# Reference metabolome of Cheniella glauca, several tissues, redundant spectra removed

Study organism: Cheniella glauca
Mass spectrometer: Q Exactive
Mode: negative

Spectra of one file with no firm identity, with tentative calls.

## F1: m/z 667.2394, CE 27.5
117.0334 149
119.0491 374
121.0284 98
145.0285 574
163.0392 223 C9H7O3-
177.0549 148 C10H9O3-
281.0820 63 C17H13O4-
297.1140 44 C18H17O4-
326.1158 43
445.1272 62
460.1518 89
472.1529 92
475.1760 999 C28H27O7-
476.1794 118
487.1759 543 C29H27O7-
488.1794 68
505.1869 313 C29H29O8-
506.1923 45
Best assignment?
Ion formula probably C35H39O13-.

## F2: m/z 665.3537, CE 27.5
195.1383 104 C12H19O2-
205.1226 104 C13H17O2-
223.1333 999 C13H19O3-
224.1367 65
253.0925 57 C9H17O8-
459.2232 102 C22H35O10-
What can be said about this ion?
Ion formula probably C35H53O12-.

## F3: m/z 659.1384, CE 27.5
125.0233 68
151.0026 100
169.0133 64 C7H5O5-
178.9978 70
255.0297 103
271.0246 183
300.0273 610 C15H8O7-•
301.0349 588 C15H9O7-
447.0929 999 C21H19O11-
448.0956 95
591.1352 111 C27H27O15- (loss of CH5ClO)
Identity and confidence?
[M+Cl]- of C28H32O16; a weak lead is CC1OC(COCC2OC(Oc3c(-c4ccc(O)c(O)c4)oc4cc(O)cc(O)c4c3=O)C(O)C(O)C2O)C(O)C(O)C1O or something close to it. Likely class: Flavonoids.

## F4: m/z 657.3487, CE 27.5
59.0125 40
83.0490 50
183.1383 74 C11H19O2-
209.1177 999 C12H17O3-
210.1208 58
211.1333 983 C12H19O3-
212.1366 58
227.1284 147 C12H19O4-
253.0927 94 C9H17O8-
Best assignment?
Ion C33H53O13-, likely [M-H]- of C33H54O13; structure open.

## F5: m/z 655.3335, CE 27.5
59.0125 220
71.0125 172
101.0231 130
109.0647 223
163.1118 128
185.1176 172 C10H17O3-
207.1020 511 C12H15O3-
209.1177 276 C12H17O3-
211.1333 999 C12H19O3-
225.1127 348 C12H17O4-
253.0924 107 C9H17O8-
373.2377 97 C23H33O4-
383.2225 198 C24H31O4-
401.2330 331 C24H33O5-
419.2432 188 C24H35O6-
619.3142 103 C33H47O11- (loss of 2 H2O)
637.3226 768 C33H49O12- (loss of H2O)
655.3328 339 precursor
Best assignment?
Ion formula probably C33H51O13-.

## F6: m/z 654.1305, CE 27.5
61.9870 569
96.9588 40
151.0025 116
178.9973 57
255.0297 155
271.0244 242
284.0322 49
299.0194 86
300.0272 493 C15H8O7-•
301.0349 426 C15H9O7-
431.0974 78 C21H19O10-
447.0928 999 C21H19O11-
448.0960 111
591.1315 63
Identity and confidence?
Ion formula probably C27H28NO18-.

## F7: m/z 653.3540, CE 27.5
59.0125 97
183.1381 62 C11H19O2-
195.1383 58 C12H19O2-
205.1228 62 C13H17O2-
211.1333 999 C12H19O3-
212.1364 47
223.1333 710 C13H19O3-
224.1368 44
253.0923 82 C9H17O8-
447.2235 46 C21H35O10-
459.2223 66 C22H35O10-
Annotation?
Ion C34H53O12-, likely [M-H]- of C34H54O12; structure open.

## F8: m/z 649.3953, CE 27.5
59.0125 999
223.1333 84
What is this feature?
Ion formula C36H57O10-; adduct and structure open.

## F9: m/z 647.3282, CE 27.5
59.0125 40
71.0125 42
101.0232 42
127.1117 54
201.1125 999 C10H17O4-
202.1158 43
209.1176 978 C12H17O3-
210.1212 45
227.1283 125 C12H19O4-
235.0820 49 C9H15O7-
253.0925 190 C9H17O8-
What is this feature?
Ion C31H51O14-, likely [M-H]- of C31H52O14; structure open.

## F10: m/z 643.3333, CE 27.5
83.0489 45
169.1225 67 C10H17O2-
197.1176 999 C11H17O3-
198.1209 53
209.1176 905 C12H17O3-
210.1209 52
227.1283 134 C12H19O4-
235.0820 41 C9H15O7-
253.0925 90 C9H17O8-
What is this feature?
Ion C32H51O13-, likely [M-H]- of C32H52O13; structure open.

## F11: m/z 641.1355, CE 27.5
107.0126 220
109.0283 284
111.0077 152
123.0076 150
139.0026 256
151.0027 699
169.0138 212 C7H5O5-
178.9978 999
233.0453 204 C12H9O5-
243.0283 195
271.0241 267
287.0197 347
315.0141 579
333.0251 238 C15H9O9-
477.0659 357
479.0824 446 C21H19O13-
495.0778 538 C21H19O14-
641.1360 341 precursor
Best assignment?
Ion C27H29O18-, likely [M-H]- of C27H30O18; structure open. Likely class: Flavonoids.
Candidates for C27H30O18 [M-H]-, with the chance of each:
Complanatoside A, O=c1c(OC2OC(CO)C(O)C(O)C2O)c(-c2cc(O)c(OC3OC(CO)C(O)C(O)C3O)c(O)c2)oc2cc(O)cc(O)c12, p=0.20
not listed, p=0.80

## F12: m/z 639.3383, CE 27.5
59.0125 288
71.0125 311
89.0231 126
101.0231 225
113.0234 124
125.0960 136
171.1017 999 C9H15O3-
209.1177 420 C12H17O3-
211.1334 406 C12H19O3-
233.1541 440 C15H21O2-
235.0818 174 C9H15O7-
249.1492 513 C15H21O3-
385.2379 339 C24H33O4-
403.2484 658 C24H35O5-
421.2584 187 C24H37O6-
621.3274 917 C33H49O11- (loss of H2O)
622.3304 145
639.3383 743 precursor
Best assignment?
Ion formula probably C33H51O12-.

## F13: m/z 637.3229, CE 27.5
59.0125 110
71.0125 136
87.0074 46
89.0232 44
101.0232 83
113.0232 51
125.0961 118
171.1017 61 C9H15O3-
187.1482 49
209.1176 115 C12H17O3-
213.1278 67 C15H17O-
231.1384 156 C15H19O2-
383.2227 169 C24H31O4-
401.2330 196 C24H33O5-
419.2437 55 C24H35O6-
619.3118 999 C33H47O11- (loss of H2O)
620.3151 149
637.3223 226 precursor
Best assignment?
Ion formula probably C33H49O12-.

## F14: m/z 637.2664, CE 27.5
59.0125 78
433.1629 96
434.1738 71
447.1812 77 C27H27O6-
448.1895 102
449.1976 46
462.2089 112 C31H28NO3-
463.2156 78 C31H29NO3-•
493.1864 35 C26H27N3O7-•
506.1951 34 C30H26N4O4-•
507.2056 65 C32H29NO5-•
521.2213 203 C33H31NO5-•
522.2227 36
593.2396 36 C34H33N4O6- (loss of C2H4O)
608.2645 179 C35H36N4O6-•
609.2711 77 C35H37N4O6- (loss of CO)
622.2377 48
637.2659 999 precursor
Which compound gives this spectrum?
Ion formula probably C36H37N4O7-.

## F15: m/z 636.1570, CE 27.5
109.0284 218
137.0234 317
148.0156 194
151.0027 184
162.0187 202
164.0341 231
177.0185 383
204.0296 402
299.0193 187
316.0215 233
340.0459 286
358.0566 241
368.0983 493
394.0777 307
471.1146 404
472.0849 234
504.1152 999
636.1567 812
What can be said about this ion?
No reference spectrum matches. No formula scored well. Mass differences fit C5H8O4 to 504.1152.

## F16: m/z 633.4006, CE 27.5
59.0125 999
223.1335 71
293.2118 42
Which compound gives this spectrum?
Ion formula probably C36H57O9-.

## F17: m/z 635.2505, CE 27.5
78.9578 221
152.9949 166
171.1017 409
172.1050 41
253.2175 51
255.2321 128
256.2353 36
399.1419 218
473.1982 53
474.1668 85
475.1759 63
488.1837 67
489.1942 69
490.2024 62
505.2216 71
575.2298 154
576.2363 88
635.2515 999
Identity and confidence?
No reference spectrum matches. No formula scored well. Mass differences fit C2H4O2 to 575.2298, C6H10O4 to 489.1942, C6H10O5 to 473.1982.

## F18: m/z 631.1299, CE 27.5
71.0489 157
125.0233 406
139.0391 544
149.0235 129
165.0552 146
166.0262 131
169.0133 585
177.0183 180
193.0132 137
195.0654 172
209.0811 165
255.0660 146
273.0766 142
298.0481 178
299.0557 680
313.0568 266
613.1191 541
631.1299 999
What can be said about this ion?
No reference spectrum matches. No formula scored well. Mass differences fit H2O to 613.1191. By mass alone: 166.0262 C6H4N3O3-.

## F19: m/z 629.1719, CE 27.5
72.9918 170
91.0540 98
115.0540 41
117.0334 51
131.0490 48
149.0599 479 C9H9O2-
163.0388 143
177.0548 123 C10H9O3-
239.0556 999 C11H11O6-
240.0588 57
Which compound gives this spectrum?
Ion formula probably C27H33O17-.

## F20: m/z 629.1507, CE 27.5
79.0176 140
96.9589 85
107.0125 63
125.0233 324
135.0441 717
151.0027 52
153.0547 74
161.0235 91 C9H5O3-
169.0133 465 C7H5O5-
179.0341 576 C9H7O4-
193.0500 99 C10H9O4-
201.1124 155 C10H17O4-
209.1176 186 C12H17O3-
271.0973 150 C16H15O4-
313.0560 341 C13H13O9-
315.0873 248 C17H15O6-
477.1401 76 C23H25O11-
629.1504 999 precursor
What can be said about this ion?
Ion formula probably C30H29O15-.

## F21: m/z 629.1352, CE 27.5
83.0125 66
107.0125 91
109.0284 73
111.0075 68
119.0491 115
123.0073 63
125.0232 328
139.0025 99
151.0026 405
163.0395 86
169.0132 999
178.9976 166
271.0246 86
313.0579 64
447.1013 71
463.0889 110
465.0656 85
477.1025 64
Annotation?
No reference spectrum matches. Tentative formulas, best first: C20H30N4O17P- (score 0.15, explains 100%).

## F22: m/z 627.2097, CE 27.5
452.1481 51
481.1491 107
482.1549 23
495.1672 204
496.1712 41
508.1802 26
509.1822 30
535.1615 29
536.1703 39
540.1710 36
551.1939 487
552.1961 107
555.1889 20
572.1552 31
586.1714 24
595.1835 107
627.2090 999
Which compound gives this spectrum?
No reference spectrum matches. No formula scored well. Mass differences fit CH4O to 595.1835, C5H8O4 to 495.1672.

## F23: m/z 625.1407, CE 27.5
151.0026 93
199.0391 50
227.0341 42 C13H7O4-
243.0290 54 C13H7O5-
271.0246 654
272.0281 51
299.0195 999
300.0255 157
301.0350 435 C15H9O7-
462.0797 237 C21H18O12-•
463.0879 389 C21H19O12-
625.1402 785 precursor
What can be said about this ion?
[M-H]- of C27H30O17; a weak lead is q-Gal-glu, O=c1c(OC2OC(CO)C(O)C(O)C2O)c(-c2ccc(O)c(O)c2)oc2cc(OC3OC(CO)C(O)C(O)C3O)cc(O)c12 or something close to it. Likely class: Flavonoids.
Candidates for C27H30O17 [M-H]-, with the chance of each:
q-Gal-glu, O=c1c(OC2OC(CO)C(O)C(O)C2O)c(-c2ccc(O)c(O)c2)oc2cc(OC3OC(CO)C(O)C(O)C3O)cc(O)c12, p=0.65
COC1OC(Oc2cc(O)c3c(=O)c(OC4OC(CO)C(O)C(O)C4O)c(-c4ccc(O)c(O)c4)oc3c2)C(O)C(O)C1O, p=0.04
not listed, p=0.31

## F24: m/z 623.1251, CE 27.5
71.0126 83
125.0235 62 C6H5O3-
151.0026 235
178.9977 170
194.0079 95
207.1023 59 C12H15O3-
243.0300 71 C13H7O5-
255.0292 202
271.0244 402
283.0244 59
287.0196 96
299.0891 81
300.0273 807 C15H8O7-•
301.0350 599 C15H9O7-
315.0152 112
447.0931 999 C21H19O11-
448.0953 159
479.0826 90 C21H19O13-
What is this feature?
[M-H]- of C27H28O17; a weak lead is CC1OC(OC(=O)C2OC(Oc3c(-c4ccc(O)c(O)c4)oc4cc(O)cc(O)c4c3=O)C(O)C(O)C2O)C(O)C(O)C1O or something close to it. Likely class: Flavonoids.

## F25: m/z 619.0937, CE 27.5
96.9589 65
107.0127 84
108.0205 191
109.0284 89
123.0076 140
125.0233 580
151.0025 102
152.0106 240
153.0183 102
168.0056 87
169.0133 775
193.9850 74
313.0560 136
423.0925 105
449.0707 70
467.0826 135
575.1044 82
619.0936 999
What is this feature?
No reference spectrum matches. No formula scored well. Mass differences fit CO2 to 575.1044. By mass alone: 108.0205 C4H2N3O-.
